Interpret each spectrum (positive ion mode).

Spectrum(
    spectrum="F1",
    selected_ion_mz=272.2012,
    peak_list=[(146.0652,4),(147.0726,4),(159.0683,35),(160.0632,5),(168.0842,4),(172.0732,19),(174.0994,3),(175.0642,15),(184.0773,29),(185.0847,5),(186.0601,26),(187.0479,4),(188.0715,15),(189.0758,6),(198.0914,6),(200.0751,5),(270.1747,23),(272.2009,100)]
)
Ion formula probably C18H26NO+. A better scan would help confirm this. RT 287 s.

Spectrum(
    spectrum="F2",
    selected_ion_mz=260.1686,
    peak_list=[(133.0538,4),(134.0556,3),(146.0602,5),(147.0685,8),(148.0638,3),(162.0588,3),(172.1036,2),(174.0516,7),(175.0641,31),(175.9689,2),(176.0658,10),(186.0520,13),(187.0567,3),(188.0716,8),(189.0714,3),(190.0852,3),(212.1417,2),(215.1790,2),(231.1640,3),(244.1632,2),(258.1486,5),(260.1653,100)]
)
Probably not a sample metabolite as such: calcium adduct ion, CaC15H26N+. A better scan would help confirm this. (p = 0.61). RT 289 s.

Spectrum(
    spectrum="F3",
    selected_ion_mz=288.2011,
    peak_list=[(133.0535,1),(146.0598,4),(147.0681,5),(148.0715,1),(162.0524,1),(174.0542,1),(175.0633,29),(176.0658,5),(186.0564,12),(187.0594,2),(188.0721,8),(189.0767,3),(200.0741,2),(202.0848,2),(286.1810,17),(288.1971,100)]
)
Probably not a sample metabolite as such: calcium adduct ion, CaC17H30N+. (p = 0.56). RT 293 s.

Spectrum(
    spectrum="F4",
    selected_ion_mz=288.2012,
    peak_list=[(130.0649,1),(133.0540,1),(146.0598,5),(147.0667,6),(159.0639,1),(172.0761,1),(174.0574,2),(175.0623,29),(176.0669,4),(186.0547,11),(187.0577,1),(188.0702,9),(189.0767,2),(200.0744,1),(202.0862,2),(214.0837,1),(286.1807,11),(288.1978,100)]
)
Probably not a sample metabolite as such: calcium adduct ion, CaC17H30N+. (p = 0.56). RT 290 s.

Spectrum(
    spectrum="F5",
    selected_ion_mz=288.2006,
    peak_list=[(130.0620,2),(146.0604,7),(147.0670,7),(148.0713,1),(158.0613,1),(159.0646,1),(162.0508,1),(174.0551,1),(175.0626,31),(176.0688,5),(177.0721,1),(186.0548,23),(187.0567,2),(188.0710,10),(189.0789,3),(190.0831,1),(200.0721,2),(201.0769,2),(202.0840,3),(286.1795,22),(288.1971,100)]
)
Probably not a sample metabolite as such: calcium adduct ion, CaC17H30N+. (p = 0.56). RT 295 s.

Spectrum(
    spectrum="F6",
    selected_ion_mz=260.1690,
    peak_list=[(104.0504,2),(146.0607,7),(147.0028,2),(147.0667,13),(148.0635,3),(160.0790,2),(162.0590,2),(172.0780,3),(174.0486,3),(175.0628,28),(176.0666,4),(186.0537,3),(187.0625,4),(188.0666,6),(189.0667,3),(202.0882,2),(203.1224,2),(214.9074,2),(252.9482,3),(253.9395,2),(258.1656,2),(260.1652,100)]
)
Probably not a sample metabolite as such: calcium adduct ion, CaC15H26N+. A better scan would help confirm this. (p = 0.76). RT 293 s.

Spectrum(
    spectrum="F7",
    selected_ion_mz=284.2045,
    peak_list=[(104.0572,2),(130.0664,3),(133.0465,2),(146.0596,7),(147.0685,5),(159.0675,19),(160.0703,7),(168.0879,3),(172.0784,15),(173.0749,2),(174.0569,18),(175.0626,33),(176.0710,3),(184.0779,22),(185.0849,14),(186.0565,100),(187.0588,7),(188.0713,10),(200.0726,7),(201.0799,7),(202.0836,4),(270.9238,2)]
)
Ion formula probably C19H26NO+. A better scan would help confirm this. Much of the strong signal is not assigned to this ion. RT 289 s.

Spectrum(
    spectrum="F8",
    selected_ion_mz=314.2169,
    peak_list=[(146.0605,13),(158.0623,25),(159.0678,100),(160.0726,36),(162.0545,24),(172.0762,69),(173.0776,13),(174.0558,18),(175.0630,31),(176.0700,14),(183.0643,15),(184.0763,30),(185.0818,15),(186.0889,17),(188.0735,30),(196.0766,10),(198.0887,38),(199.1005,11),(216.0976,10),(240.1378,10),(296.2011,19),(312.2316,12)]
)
Likely formula C20H27NO2 ([M+H]+, ion C20H28NO2+). (p = 0.74). RT 288 s.
Fragment ions: 296.2011 = C20H26NO+ loss of H2O | 240.1378 = C16H18NO+ loss of C4H10O | 184.0763 = C12H10NO+ loss of C8H18O | 176.0700 = C10H10NO2+ loss of C10H18 | 174.0558 = C10H8NO2+ loss of C10H20 | 172.0762 = C11H10NO+ loss of C9H18O | 162.0545 = C9H8NO2+ loss of C11H20 | 146.0605 = C9H8NO+ loss of C11H20O

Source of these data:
Source: Pseudomonas aeruginosa
Mass spectrometer: microTOF LC
Extract: ethyl acetate/methanol
Strain: PA14
Genotype: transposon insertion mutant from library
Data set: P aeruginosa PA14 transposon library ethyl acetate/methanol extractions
Tags: proteomics
